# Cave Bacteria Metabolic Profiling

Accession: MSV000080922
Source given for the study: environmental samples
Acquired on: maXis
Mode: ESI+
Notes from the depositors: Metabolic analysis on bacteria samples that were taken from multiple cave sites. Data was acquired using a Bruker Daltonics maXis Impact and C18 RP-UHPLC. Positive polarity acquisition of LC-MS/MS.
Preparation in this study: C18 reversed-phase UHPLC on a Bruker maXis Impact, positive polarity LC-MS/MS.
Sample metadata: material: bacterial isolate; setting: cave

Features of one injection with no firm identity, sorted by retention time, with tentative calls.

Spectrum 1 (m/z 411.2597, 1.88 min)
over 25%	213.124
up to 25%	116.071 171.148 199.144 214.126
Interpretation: [M+H]+ of C20H34N4O5; probably CC(C)C(N)C(=O)NC(C(=O)N1CCCC1C(=O)N1CCCC1C(=O)O)C(C)C or a near isomer. Estimated probability 0.78.
Chance of each structure for C20H34N4O5 [M+H]+: 78% CC(C)C(N)C(=O)NC(C(=O)N1CCCC1C(=O)N1CCCC1C(=O)O)C(C)C | 22% none of these
Fragment ions: 116.071: C5H10NO2+ | 171.148: C9H19N2O+ | 213.124: C10H17N2O3+

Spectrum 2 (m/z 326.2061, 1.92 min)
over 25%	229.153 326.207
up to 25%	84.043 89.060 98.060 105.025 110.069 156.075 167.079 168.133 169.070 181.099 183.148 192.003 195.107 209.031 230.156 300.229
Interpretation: Likely formula C16H27N3O4 ([M+H]+, ion C16H28N3O4+). Estimated probability 0.81.
Chance of each structure for C16H27N3O4 [M+H]+: 15% Pro-Pro-Ile, CCC(C)C(NC(=O)C1CCCN1C(=O)C1CCCN1)C(=O)O | 7% Pro-Pro-Leu, CC(C)CC(NC(=O)C1CCCN1C(=O)C1CCCN1)C(=O)O | 3% CC(C)C(NC(=O)C1CCN(C(=O)C2CCCN2)CC1)C(=O)O | 75% none of these
Fragment ions: 84.043: C4H6NO+ | 98.060: C5H8NO+ | 156.075: C6H10N3O2+ | 181.099: C9H13N2O2+ | 183.148: C10H19N2O+ | 229.153: C11H21N2O3+ | 326.207: precursor

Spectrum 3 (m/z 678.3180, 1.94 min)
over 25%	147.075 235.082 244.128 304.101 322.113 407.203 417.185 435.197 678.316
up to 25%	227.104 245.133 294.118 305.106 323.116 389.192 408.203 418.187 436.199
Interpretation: Tentative composition C29H44N9O10+. Estimated probability 0.61.

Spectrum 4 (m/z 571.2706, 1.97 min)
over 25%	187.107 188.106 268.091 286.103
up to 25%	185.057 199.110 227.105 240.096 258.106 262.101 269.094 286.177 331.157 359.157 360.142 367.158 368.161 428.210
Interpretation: Tentative composition C24H39N6O10+. This ion alone may not settle the call. Estimated probability 0.70.
Fragment ions: 187.107: C8H15N2O3+ | 286.103: C11H16N3O6+

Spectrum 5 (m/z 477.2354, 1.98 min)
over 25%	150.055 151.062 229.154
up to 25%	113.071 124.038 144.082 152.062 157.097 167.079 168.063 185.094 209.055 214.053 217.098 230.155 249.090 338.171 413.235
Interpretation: Likely formula C20H36N4O7S ([M+H]+, ion C20H37N4O7S+). Estimated probability 0.87.
Chance of each structure for C20H36N4O7S [M+H]+: 8% CCC(C)C(NC(=O)C1CCCN1C(=O)C(CCS(C)=O)NC(=O)C(N)C(C)O)C(=O)O (in silico) | 3% CC(C)CC(NC(=O)C1CCCN1C(=O)C(CCS(C)=O)NC(=O)C(N)C(C)O)C(=O)O (in silico) | 89% none of these
Fragment ions: 113.071: C5H9N2O+ | 124.038: C6H6NO2+ | 144.082: C10H10N+ | 150.055: C8H8NO2+ | 151.062: C6H7N4O+ | 157.097: C7H13N2O2+ | 209.055: C9H9N2O4+ | 214.053: C9H12NO3S+ | 229.154: C11H21N2O3+ | 338.171: C16H24N3O5+

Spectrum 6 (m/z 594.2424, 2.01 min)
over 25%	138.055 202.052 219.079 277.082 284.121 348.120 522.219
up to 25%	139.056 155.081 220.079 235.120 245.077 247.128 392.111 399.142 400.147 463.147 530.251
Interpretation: Likely formula C23H39N5O11S ([M+H]+, ion C23H40N5O11S+). This scan alone may not settle the call. Estimated probability 0.89.
Fragment ions: 138.055: C7H8NO2+ | 155.081: C7H11N2O2+ | 220.079: C12H14NOS+ | 463.147: C17H27N4O9S+

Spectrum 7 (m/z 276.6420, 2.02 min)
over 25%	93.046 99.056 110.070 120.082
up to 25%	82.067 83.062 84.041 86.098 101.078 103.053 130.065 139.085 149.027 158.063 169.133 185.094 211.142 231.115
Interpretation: Not annotated.

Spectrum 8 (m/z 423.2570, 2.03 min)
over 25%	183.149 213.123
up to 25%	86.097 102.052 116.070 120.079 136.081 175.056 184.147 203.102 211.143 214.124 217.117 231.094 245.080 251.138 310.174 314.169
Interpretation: Tentative composition C21H35N4O5+. This scan alone may not settle the call. Estimated probability 0.73.
Fragment ions: 86.097: C5H12N+ | 116.070: C5H10NO2+ | 120.079: C8H10N+ | 183.149: C10H19N2O+ | 203.102: C8H15N2O4+ | 213.123: C10H17N2O3+ | 217.117: C9H17N2O4+ | 231.094: C16H11N2+ | 310.174: C15H24N3O4+ | 314.169: C14H24N3O5+
